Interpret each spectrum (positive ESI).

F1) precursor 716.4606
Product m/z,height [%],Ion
184.073,100.0,
162.955,68.0,C2H5KO4P+
657.387,58.2,
716.456,35.7,C36H72KNO8P+ precursor
86.097,22.4,C5H12N+
495.440,6.4,C31H59O4+
533.396,2.9,
Result: A weak lead: PC 28:0, C36H72NO8P, [M+K]+. tR 475 s. Collision energy 25.

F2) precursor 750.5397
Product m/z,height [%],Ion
184.073,100.0,C5H15NO4P+
567.437,9.2,
750.540,6.1,C43H77NO7P+ precursor
86.097,5.1,C5H12N+
146.981,5.0,
691.429,4.1,
Result: Tentative composition C43H77NO7P+. The spectrum may be mixed. tR 475 s. Collision energy 25.

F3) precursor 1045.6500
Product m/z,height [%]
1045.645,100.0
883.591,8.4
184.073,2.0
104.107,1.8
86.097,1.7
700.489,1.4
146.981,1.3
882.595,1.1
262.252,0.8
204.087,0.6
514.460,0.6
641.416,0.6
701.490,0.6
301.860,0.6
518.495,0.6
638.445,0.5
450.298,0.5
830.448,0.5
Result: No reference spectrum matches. No formula scored well. Low-mass fragments fit 104.107 C5H14NO+, 86.097 C5H12N+. Often a marker: 104.107 (choline); isomers are possible. tR 473 s. Collision energy 25.

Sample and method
Organism or sample type: Homo sapiens
Instrument: ABI Sciex 6600 TripleTOF
Genotype: wild type
Strain: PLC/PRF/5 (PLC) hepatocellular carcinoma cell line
Material: Cultured cells
Run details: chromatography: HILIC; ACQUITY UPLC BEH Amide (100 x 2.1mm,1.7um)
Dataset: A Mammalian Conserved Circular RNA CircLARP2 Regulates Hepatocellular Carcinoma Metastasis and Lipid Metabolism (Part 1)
